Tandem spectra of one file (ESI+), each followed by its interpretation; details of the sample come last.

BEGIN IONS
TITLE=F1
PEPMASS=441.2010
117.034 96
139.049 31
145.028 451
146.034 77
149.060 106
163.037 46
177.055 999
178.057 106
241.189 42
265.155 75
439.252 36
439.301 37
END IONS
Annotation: Likely Diferuloyl putrescine, COc1cc(C=CC(=O)NCCCCNC(=O)C=Cc2ccc(O)c(OC)c2)ccc1O (C24H28N2O6, [M+H]+). Class: Cinnamic acids and derivatives. Eluted at 247 s.
Peak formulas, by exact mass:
- m/z 265.155 C14H21N2O3+ from *NCCCCNC(=O)C=Cc1ccc(O)c(OC)c1
- m/z 177.055 C10H9O3+ feruloyl acylium
- m/z 149.060 C9H9O2+ from *C=Cc1ccc(O)c(OC)c1
- m/z 145.028 C9H5O2+
- m/z 117.034 C8H5O+
Possible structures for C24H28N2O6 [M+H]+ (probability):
- Diferuloyl putrescine, COc1cc(C=CC(=O)NCCCCNC(=O)C=Cc2ccc(O)c(OC)c2)ccc1O (0.81)
- not listed (0.19)

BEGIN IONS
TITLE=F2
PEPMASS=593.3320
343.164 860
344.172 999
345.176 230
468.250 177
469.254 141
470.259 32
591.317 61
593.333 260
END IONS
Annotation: Likely formula C33H44N4O6 ([M+H]+, ion C33H45N4O6+). Eluted at 249 s.

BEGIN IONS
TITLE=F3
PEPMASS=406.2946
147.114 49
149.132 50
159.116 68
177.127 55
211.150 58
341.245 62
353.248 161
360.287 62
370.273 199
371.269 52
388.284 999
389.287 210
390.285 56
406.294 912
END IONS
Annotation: Likely formula C24H39NO4 ([M+H]+, ion C24H40NO4+). Class: Steroids and steroid derivatives. Eluted at 249 s.
Peak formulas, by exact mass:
- m/z 406.294 C24H40NO4+ (precursor)
- m/z 388.284 C24H38NO3+ loss of H2O
- m/z 370.273 C24H36NO2+ loss of 2 H2O
- m/z 353.248 C24H33O2+ loss of 2 H2O + NH3
- m/z 177.127 C12H17O+
- m/z 159.116 C12H15+
- m/z 149.132 C11H17+
Possible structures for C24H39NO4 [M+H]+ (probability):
- CC(CCC(=O)O)C1CCC2C3C(=NO)CC4CC(O)CCC4(C)C3CCC12C (0.13)
- CC(CCC(=O)O)C1CCC2C3NC(=O)CC4CC(O)CCC4(C)C3CCC12C (0.10)
- CC(CCC(=O)O)C1CCC2C3CCC4CC(O)CCC4(C)C3CC(=O)NC12C (0.06)
- CC(CCC(=O)O)C1CCC2C3C(N)C(=O)C4CC(O)CCC4(C)C3CCC12C (in silico) (0.06)
- CC(CCC(=O)O)C1CCC2C1(C)CCC1C3(C)CCC(O)CC3CC(=O)C12N (0.04)
- not listed (0.61)

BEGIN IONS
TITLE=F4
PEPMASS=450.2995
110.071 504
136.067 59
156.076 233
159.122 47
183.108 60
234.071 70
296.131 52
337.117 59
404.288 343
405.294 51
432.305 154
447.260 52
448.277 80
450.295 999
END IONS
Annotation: By mass alone: 110.071 C5H8N3+. Eluted at 251 s.

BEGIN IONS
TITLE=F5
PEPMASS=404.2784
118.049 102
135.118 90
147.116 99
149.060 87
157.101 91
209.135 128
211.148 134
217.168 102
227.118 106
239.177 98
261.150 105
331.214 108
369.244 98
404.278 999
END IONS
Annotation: Best ion formula, uncertain: C24H38NO4+. This scan alone may not settle the call. Eluted at 252 s.

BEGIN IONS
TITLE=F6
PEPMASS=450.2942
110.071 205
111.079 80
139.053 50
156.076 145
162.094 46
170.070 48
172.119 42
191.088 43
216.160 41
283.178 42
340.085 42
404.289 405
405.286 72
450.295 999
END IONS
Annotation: The ion is C24H40N3O5+. This scan alone may not settle the call. Eluted at 252 s.

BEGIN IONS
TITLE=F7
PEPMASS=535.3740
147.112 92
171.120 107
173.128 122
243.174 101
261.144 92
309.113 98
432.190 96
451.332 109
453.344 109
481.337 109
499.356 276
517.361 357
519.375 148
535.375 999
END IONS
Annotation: Best ion formula, uncertain: C30H51N2O6+. Eluted at 253 s.

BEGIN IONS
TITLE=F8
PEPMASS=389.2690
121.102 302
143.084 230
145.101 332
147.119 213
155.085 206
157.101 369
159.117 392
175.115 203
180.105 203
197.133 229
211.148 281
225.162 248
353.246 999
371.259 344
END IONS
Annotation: The ion is C24H37O4+. Eluted at 255 s.

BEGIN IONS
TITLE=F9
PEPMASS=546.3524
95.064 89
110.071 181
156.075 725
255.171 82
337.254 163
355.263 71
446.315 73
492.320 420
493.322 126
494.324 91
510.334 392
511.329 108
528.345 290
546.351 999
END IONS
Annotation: The ion is C30H48N3O6+. Class: Steroids and steroid derivatives. Eluted at 258 s.
Peak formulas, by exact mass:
- m/z 546.351 C30H48N3O6+ (precursor)
- m/z 528.345 C30H46N3O5+ loss of H2O
- m/z 510.334 C30H44N3O4+ loss of 2 H2O
- m/z 492.320 C27H44N2O6+•
- m/z 446.315 C29H40N3O+
- m/z 355.263 C24H35O2+
- m/z 337.254 C24H33O+
- m/z 255.171 C13H23N2O3+
- m/z 110.071 C5H8N3+

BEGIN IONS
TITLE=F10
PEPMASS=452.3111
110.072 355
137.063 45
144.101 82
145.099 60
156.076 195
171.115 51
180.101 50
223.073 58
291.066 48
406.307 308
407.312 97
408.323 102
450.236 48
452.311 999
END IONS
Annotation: Likely formula C24H41N3O5 ([M+H]+, ion C24H42N3O5+). Eluted at 260 s.
Peak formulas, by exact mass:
- m/z 452.311 C24H42N3O5+ (precursor)
- m/z 408.323 C23H42N3O3+ loss of CO2
- m/z 406.307 C23H40N3O3+ loss of CH2O2
- m/z 180.101 C10H14NO2+
- m/z 144.101 C7H14NO2+
- m/z 110.072 C5H8N3+
Possible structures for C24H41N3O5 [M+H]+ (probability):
- O=C(O)CCCCCCCCCCCCCCCCC(=O)NC(Cc1cnc[nH]1)C(=O)O (in silico) (0.12)
- not listed (0.88)

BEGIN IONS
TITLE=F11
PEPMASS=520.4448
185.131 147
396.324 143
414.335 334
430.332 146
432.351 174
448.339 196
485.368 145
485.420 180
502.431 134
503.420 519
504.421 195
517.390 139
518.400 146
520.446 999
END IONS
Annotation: Best ion formula, uncertain: C31H58N3O3+. This scan alone may not settle the call. Eluted at 266 s.

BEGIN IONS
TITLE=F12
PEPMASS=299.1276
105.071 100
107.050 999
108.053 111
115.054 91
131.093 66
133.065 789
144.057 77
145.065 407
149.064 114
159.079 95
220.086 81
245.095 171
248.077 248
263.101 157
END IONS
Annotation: The ion is C18H19O4+. This scan alone may not settle the call. Eluted at 266 s.
Peak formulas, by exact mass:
- m/z 145.065 C10H9O+
- m/z 133.065 C9H9O+
- m/z 115.054 C9H7+
- m/z 107.050 C7H7O+
Possible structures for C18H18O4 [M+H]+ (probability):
- Enterolactone, O=C1OCC(Cc2cccc(O)c2)C1Cc1cccc(O)c1 (0.25)
- 3,4-bis[(4-hydroxyphenyl)methyl]oxolan-2-one, O=C1OCC(Cc2ccc(O)cc2)C1Cc1ccc(O)cc1 (0.06)
- not listed (0.69)

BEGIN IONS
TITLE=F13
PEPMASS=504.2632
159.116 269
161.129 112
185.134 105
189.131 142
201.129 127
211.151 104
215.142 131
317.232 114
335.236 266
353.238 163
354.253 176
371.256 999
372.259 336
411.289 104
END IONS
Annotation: The ion is C24H42NO8S+. This scan alone may not settle the call. Eluted at 272 s.

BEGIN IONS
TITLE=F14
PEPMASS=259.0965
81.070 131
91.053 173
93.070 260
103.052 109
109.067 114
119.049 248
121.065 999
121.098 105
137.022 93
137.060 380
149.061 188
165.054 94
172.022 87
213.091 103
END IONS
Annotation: [M+H]+ of C15H14O4; best candidate, uncertain: O-Desmethylangolensin, CC(C(=O)c1ccc(O)cc1O)c1ccc(O)cc1. This scan alone may not settle the call. Eluted at 277 s.
Peak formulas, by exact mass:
- m/z 213.091 C14H13O2+ loss of CH2O2
- m/z 165.054 C9H9O3+ loss of C6H6O
- m/z 149.061 C9H9O2+
- m/z 137.060 C8H9O2+
- m/z 121.065 C8H9O+
- m/z 119.049 C8H7O+
- m/z 93.070 C7H9+
- m/z 91.053 C7H7+
- m/z 81.070 C6H9+
Possible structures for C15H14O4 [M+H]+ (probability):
- O-Desmethylangolensin, CC(C(=O)c1ccc(O)cc1O)c1ccc(O)cc1 (0.54)
- not listed (0.46)

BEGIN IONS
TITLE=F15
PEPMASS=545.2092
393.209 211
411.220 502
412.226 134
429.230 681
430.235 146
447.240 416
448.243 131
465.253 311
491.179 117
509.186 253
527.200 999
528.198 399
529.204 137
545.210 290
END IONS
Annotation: Neutral losses: H2O to 527.200, 3 H2O to 491.179, SO3 to 465.253. Eluted at 279 s.

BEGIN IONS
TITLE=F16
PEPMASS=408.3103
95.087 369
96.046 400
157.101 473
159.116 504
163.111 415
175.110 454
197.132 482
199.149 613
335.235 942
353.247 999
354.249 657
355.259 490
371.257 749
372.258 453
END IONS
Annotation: Best ion formula, uncertain: C24H42NO4+. This ion alone may not settle the call. Much of the strong signal is not assigned to this ion. Eluted at 279 s.

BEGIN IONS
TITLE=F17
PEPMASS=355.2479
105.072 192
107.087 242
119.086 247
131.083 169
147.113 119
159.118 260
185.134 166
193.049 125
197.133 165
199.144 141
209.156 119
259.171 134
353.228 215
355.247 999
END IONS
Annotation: Best ion formula, uncertain: C20H35O5+. Eluted at 280 s.

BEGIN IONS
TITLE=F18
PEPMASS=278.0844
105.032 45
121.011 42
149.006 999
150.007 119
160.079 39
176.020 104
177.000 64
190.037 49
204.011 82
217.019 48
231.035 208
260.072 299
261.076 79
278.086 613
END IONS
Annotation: Best ion formula, uncertain: C14H16NO3S+. Eluted at 283 s.
Peak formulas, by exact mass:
- m/z 278.086 C14H16NO3S+ (precursor)
- m/z 231.035 C12H9NO2S+•
- m/z 204.011 C10H6NO2S+ loss of C4H10O
- m/z 177.000 C9H5O2S+
- m/z 149.006 C8H5OS+
- m/z 121.011 C7H5S+

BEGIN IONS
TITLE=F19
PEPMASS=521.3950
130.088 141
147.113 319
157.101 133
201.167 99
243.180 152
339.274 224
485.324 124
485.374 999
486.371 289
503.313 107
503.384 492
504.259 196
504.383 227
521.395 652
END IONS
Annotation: Tentatively CC(CCC(=O)NCCCCC(N)C(=O)O)C1CCC2C3CCC4CC(O)CCC4(C)C3CC(O)C12C or a related isomer (C30H52N2O5, [M+H]+). Class: Steroids and steroid derivatives. Eluted at 286 s.
Peak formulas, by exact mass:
- m/z 521.395 C30H53N2O5+ (precursor)
- m/z 503.384 C30H51N2O4+ loss of H2O
- m/z 485.374 C30H49N2O3+ loss of 2 H2O
- m/z 157.101 C12H13+
- m/z 147.113 C6H15N2O2+
Possible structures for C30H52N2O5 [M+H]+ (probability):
- Lys-CDCA, CC(CCC(=O)NC(CCCCN)C(=O)O)C1CCC2C3C(O)CC4CC(O)CCC4(C)C3CCC12C (0.08)
- CC(CCC(=O)NCCCCC(N)C(=O)O)C1CCC2C3CCC4CC(O)CCC4(C)C3CC(O)C12C (0.05)
- CC(CCC(=O)NCCCCC(N)C(=O)O)C1CCC2C3C(O)CC4CC(O)CCC4(C)C3CCC12C (in silico) (0.04)
- not listed (0.83)

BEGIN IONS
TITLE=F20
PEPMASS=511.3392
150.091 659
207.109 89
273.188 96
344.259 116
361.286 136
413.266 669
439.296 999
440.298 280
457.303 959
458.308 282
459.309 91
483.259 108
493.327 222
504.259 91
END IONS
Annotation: Best ion formula, uncertain: C27H47N2O7+. This scan alone may not settle the call. Eluted at 287 s.
Peak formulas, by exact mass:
- m/z 493.327 C27H45N2O6+ loss of H2O
- m/z 457.303 C24H43NO7+•
- m/z 439.296 C27H39N2O3+ loss of H8O4
- m/z 413.266 C21H37N2O6+ loss of C6H10O
- m/z 361.286 C22H37N2O2+
- m/z 344.259 C22H34NO2+
- m/z 150.091 C9H12NO+

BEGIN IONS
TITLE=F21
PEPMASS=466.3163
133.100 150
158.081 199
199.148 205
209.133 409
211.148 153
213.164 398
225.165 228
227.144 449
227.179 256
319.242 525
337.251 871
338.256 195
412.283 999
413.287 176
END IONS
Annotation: Likely glycocholic acid, CC(CCC(=O)NCC(=O)O)C1CCC2C3C(O)CC4CC(O)CCC4(C)C3CC(O)C12C or a close isomer (C26H43NO6, [M+H]+). Class: Steroids and steroid derivatives. Eluted at 288 s.
Peak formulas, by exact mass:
- m/z 412.283 C23H40O6+•
- m/z 319.242 C24H31+
- m/z 227.179 C17H23+
- m/z 227.144 C16H19O+
- m/z 225.165 C17H21+
- m/z 213.164 C16H21+
- m/z 211.148 C16H19+
- m/z 209.133 C16H17+
- m/z 199.148 C15H19+
- m/z 158.081 C7H12NO3+
Possible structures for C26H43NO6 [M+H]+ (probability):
- glycocholic acid, CC(CCC(=O)NCC(=O)O)C1CCC2C3C(O)CC4CC(O)CCC4(C)C3CC(O)C12C (0.42)
- not listed (0.58)

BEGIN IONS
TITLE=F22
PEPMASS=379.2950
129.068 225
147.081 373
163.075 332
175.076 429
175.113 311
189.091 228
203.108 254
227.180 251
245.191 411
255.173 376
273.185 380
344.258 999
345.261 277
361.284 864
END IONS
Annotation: Best ion formula, uncertain: C22H39N2O3+. Eluted at 288 s.
Peak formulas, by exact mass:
- m/z 361.284 C22H37N2O2+ loss of H2O
- m/z 344.258 C22H34NO2+ loss of H2O + NH3
- m/z 245.191 C17H25O+
- m/z 203.108 C13H15O2+
- m/z 189.091 C12H13O2+
- m/z 175.113 C12H15O+
- m/z 175.076 C11H11O2+
- m/z 163.075 C10H11O2+
- m/z 147.081 C10H11O+

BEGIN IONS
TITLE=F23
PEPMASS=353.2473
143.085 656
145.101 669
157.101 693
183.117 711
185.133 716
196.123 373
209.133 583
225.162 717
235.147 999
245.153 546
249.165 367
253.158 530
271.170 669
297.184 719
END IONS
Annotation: The ion is C24H33O2+. Class: Steroids and steroid derivatives. May be an in-source fragment. Eluted at 293 s.
Peak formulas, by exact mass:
- m/z 271.170 C18H23O2+ loss of C6H10
- m/z 253.158 C18H21O+
- m/z 249.165 C19H21+
- m/z 209.133 C16H17+
- m/z 185.133 C14H17+
- m/z 183.117 C14H15+
- m/z 157.101 C12H13+
- m/z 145.101 C11H13+
- m/z 143.085 C11H11+

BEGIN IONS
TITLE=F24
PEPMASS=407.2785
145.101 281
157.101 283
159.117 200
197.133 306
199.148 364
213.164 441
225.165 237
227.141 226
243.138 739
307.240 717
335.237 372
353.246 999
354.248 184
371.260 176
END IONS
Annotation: Likely 3-alpha-7-beta-12-keto, CC(CCC(=O)O)C1CCC2C3C(O)CC4CC(O)CCC4(C)C3CC(=O)C12C (C24H38O5, [M+H]+). Eluted at 294 s.

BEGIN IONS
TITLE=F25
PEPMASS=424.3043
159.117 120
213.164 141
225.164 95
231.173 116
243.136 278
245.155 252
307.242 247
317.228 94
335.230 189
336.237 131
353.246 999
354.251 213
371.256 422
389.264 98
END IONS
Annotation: The ion is C24H42NO5+. This scan alone may not settle the call. Eluted at 295 s.

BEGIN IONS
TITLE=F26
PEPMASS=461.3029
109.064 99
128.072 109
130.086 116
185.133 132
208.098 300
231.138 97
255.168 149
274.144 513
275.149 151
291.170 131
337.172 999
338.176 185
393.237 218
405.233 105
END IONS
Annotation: Best ion formula, uncertain: C26H41N2O5+. This scan alone may not settle the call. Eluted at 296 s.

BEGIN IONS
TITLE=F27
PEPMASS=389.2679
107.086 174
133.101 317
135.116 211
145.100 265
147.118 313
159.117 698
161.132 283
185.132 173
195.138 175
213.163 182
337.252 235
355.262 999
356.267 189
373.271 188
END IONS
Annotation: The ion is C24H37O4+. Class: Steroids and steroid derivatives. Eluted at 297 s.
Peak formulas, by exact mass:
- m/z 195.138 C12H19O2+
- m/z 185.132 C14H17+
- m/z 161.132 C12H17+
- m/z 159.117 C12H15+
- m/z 147.118 C11H15+
- m/z 135.116 C10H15+
- m/z 133.101 C10H13+
- m/z 107.086 C8H11+

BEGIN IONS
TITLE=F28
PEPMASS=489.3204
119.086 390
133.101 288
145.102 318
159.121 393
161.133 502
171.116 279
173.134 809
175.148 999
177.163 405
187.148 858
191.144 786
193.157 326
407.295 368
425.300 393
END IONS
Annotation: Likely formula C29H44O6 ([M+H]+, ion C29H45O6+). Eluted at 301 s.
Peak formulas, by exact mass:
- m/z 407.295 C28H39O2+ loss of CH6O4
- m/z 191.144 C13H19O+
- m/z 187.148 C14H19+
- m/z 175.148 C13H19+
- m/z 173.134 C13H17+
- m/z 171.116 C13H15+
- m/z 161.133 C12H17+
- m/z 145.102 C11H13+
- m/z 133.101 C10H13+
- m/z 119.086 C9H11+
Possible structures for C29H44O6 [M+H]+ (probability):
- CC1(C)CCC2(C(=O)O)CCC3=C(CCC4C3(C)CCC3C4(C)CC(O)C(O)C3(C)C(=O)O)C2C1 (0.15)
- not listed (0.85)

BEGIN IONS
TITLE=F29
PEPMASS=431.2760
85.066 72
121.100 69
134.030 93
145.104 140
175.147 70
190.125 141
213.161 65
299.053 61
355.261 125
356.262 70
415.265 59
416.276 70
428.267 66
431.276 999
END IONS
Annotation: Best ion formula, uncertain: C24H40NaO5+. This scan alone may not settle the call. Eluted at 301 s.

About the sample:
Sample origin: Mus musculus
Acquired on: impact
Extract: methanol-water (1:1)
Material: caecum tissue
Health: healthy
Method: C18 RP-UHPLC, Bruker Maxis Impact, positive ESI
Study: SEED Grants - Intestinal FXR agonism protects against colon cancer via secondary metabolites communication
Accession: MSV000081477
